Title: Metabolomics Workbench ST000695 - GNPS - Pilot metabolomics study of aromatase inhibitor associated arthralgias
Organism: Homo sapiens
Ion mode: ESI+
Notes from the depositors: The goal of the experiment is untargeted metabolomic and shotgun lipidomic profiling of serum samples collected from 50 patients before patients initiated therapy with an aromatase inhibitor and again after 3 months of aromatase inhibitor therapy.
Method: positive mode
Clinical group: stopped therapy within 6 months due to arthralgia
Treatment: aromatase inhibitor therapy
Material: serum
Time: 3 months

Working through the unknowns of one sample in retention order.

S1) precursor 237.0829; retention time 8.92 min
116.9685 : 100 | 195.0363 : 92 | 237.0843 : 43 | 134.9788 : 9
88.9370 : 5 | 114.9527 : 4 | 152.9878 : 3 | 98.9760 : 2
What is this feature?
Probably not a sample metabolite as such: calcium adduct ion, CaC8H21O3S+. (p = 0.93)

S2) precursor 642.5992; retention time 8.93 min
607.5644 : 100 C39H75O4+ loss of H2O + NH3 | 341.3039 : 29 C21H41O3+ | 642.6058 : 19 C39H80NO5+ precursor | 625.5795 : 3
Best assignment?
Tentative composition C39H80NO5+.

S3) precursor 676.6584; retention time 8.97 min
658.6474 : 100 C44H84NO2+ loss of H2O | 676.6501 : 46 | 292.2987 : 18 C20H38N+ | 264.2682 : 16 C18H34N+
640.6406 : 10 C44H82NO+ loss of 2 H2O | 672.6202 : 5 | 282.2795 : 3 | 628.6524 : 3
310.3079 : 3 | 656.5159 : 2
What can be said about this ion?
Tentatively the lipid Cer 44:2;O2 (C44H85NO3, [M+H]+). (p = 0.57)

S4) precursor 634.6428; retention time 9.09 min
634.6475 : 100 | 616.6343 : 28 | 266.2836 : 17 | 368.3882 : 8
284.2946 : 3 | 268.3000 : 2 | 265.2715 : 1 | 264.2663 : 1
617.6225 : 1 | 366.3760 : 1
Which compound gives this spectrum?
Ion formula C42H84NO2+; adduct and structure open.

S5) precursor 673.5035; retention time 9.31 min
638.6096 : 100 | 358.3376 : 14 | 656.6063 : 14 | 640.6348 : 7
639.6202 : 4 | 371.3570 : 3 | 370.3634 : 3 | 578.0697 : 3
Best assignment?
Likely inorganic or metal-containing ion. (p = 0.80)

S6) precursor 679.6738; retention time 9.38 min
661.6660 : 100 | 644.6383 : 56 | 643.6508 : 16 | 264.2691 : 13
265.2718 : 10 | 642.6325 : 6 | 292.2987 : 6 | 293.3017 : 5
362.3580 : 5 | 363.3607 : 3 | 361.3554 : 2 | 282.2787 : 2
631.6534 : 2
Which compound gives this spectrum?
Likely inorganic or metal-containing ion. (p = 0.80)

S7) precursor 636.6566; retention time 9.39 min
636.6618 : 100 C42H86NO2+ precursor | 618.6513 : 26 C42H84NO+ loss of H2O | 268.2990 : 21 C18H38N+ | 368.3875 : 8 C24H50NO+
286.3106 : 3 C18H40NO+ | 601.5105 : 2 | 562.6046 : 1 | 634.6253 : 1
282.3144 : 1 | 619.6498 : 1 | 619.6280 : 1
Best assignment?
Tentatively N-[(2S,3R)-3-hydroxyoctadecan-2-yl]tetracosanamide, CCCCCCCCCCCCCCCCCCCCCCCC(=O)NC(C)C(O)CCCCCCCCCCCCCCC or a related isomer (C42H85NO2, [M+H]+). (p = 0.53).
Ranked candidates for C42H85NO2 [M+H]+: 53% N-[(2S,3R)-3-hydroxyoctadecan-2-yl]tetracosanamide, CCCCCCCCCCCCCCCCCCCCCCCC(=O)NC(C)C(O)CCCCCCCCCCCCCCC; 5% N-(1-hydroxyoctadecan-2-yl)tetracosanamide, CCCCCCCCCCCCCCCCCCCCCCCC(=O)NC(CO)CCCCCCCCCCCCCCCC; 42% something else

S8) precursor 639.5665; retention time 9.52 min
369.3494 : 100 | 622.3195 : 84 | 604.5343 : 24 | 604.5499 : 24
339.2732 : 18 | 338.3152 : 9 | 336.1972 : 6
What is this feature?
Tentative composition C43H75O3+. Another ion of the same compound would help confirm this.

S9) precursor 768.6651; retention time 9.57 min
768.6653 : 100 C53H86NO2+ precursor | 751.6403 : 30 C53H83O2+ loss of NH3 | 191.1062 : 9 C12H15O2+ | 151.0759 : 9 C9H11O2+
184.0737 : 9 | 533.4395 : 7 C37H57O2+ | 601.5083 : 6 | 669.5499 : 6 C46H71NO2+•
766.1501 : 4 | 397.3815 : 4 C29H49+ | 205.1198 : 4 | 495.4019 : 4 C37H51+
463.3537 : 4 | 397.3107 : 3 C27H41O2+ | 149.1335 : 3 C11H17+ | 231.2087 : 3
369.3338 : 3 | 219.1360 : 3 | 163.1494 : 3 C12H19+ | 81.0702 : 3 C6H9+
477.4308 : 3 | 175.1491 : 2 C13H19+ | 217.1945 : 2 C16H25+ | 109.1013 : 2 C8H13+
750.7114 : 2 | 135.1208 : 2 | 161.1308 : 2 | 177.1643 : 2 C13H21+
259.2413 : 2 C19H31+ | 233.2270 : 2 C17H29+ | 229.1992 : 2 | 505.3961 : 2
709.5148 : 2 | 395.3000 : 2 | 119.0871 : 2 | 201.1640 : 1 C15H21+
Best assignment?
Tentative composition C53H86NO2+. Class: Prenol lipids. (p = 0.75)

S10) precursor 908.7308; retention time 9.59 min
908.7397 : 100 C57H98NO7+ precursor | 599.5033 : 13 C39H67O4+ | 597.4871 : 12 C39H65O4+ | 891.6973 : 9
184.0733 : 3 C9H12O4+• | 623.4988 : 3 | 587.4600 : 2 C36H61NO5+• | 635.4615 : 1
621.4902 : 1 C41H65O4+ | 823.6601 : 1 C56H87O4+ loss of CH11NO3 | 313.2740 : 1 C19H37O3+ | 573.4868 : 1 C37H65O4+
575.4978 : 1 | 623.5247 : 1 C38H71O6+ | 625.5132 : 1 | 848.4933 : 1
601.5231 : 1 | 891.7841 : 1 | 339.2899 : 1 C21H39O3+ | 613.4791 : 1 C39H65O5+
611.4830 : 1 | 891.7656 : 1 | 850.6641 : 1
What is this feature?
Ion C57H98NO7+, likely [M+NH4]+ of C57H94O7; structure open. Class: Glycerolipids. (p = 0.94)

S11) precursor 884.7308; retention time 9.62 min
884.7339 : 100 C55H98NO7+ precursor | 575.5029 : 69 C37H67O4+ | 573.4880 : 42 C37H65O4+ | 867.7047 : 19 C55H95O7+ loss of NH3
611.4628 : 3 | 587.4731 : 2 | 849.6946 : 2 | 549.4878 : 2
577.5224 : 2 | 601.5221 : 2 | 613.4818 : 2 | 599.4944 : 1
Which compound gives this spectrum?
Tentative composition C55H98NO7+.

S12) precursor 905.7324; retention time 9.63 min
905.7281 : 100 C57H97N2O6+ precursor | 575.5004 : 9 | 59.0638 : 6 | 573.4866 : 4
184.0696 : 2 | 711.5792 : 2 C45H77NO5+• | 820.6414 : 1 C52H86NO6+ loss of C5H11N | 185.0855 : 1
542.4428 : 1 C31H60NO6+
Best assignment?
Tentative composition C57H97N2O6+. Another ion of the same compound would help confirm this. (p = 0.59)

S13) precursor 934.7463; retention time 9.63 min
934.7471 : 100 C59H100NO7+ precursor | 623.5019 : 57 C41H67O4+ | 625.5195 : 17 C41H69O4+ | 917.7170 : 16
621.4925 : 5 C41H65O4+ | 337.2707 : 3 | 599.4939 : 3 | 899.7145 : 3 C59H95O6+ loss of H2O + NH3
613.4849 : 2 C39H65O5+ | 647.5058 : 2 | 339.3000 : 2 | 313.2717 : 2
851.5238 : 2 | 589.4774 : 2 | 613.4493 : 1
What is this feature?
Ion C59H100NO7+, likely [M+NH4]+ of C59H96O7; structure open. Class: Glycerolipids. (p = 0.88)

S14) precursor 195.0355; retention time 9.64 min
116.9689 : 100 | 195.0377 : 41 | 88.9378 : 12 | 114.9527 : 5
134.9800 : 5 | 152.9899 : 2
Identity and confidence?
Likely inorganic or metal-containing ion. (p = 0.80)

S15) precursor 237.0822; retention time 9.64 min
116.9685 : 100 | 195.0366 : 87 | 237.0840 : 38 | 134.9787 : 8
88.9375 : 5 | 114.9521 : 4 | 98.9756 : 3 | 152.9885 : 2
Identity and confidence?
Probably not a sample metabolite as such: calcium adduct ion, CaC8H21O3S+. (p = 0.93)

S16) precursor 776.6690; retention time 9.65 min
776.6741 : 100 C48H90NO6+ precursor | 758.7367 : 100 | 575.5009 : 52 C37H67O4+ | 264.2685 : 22 C18H34N+
502.4988 : 22 C34H64NO+ | 479.4096 : 14 C30H55O4+ | 503.4093 : 12 C32H55O4+ | 520.5194 : 7
477.3972 : 5 C30H53O4+ | 519.4380 : 5 C33H59O4+ | 549.4827 : 5 | 561.4885 : 4 C36H65O4+
505.4272 : 4 C32H57O4+ | 521.4612 : 3 | 759.6284 : 2 | 479.4492 : 2
236.2390 : 2
Which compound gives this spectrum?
Ion formula C48H90NO6+; adduct and structure open. (p = 0.94)
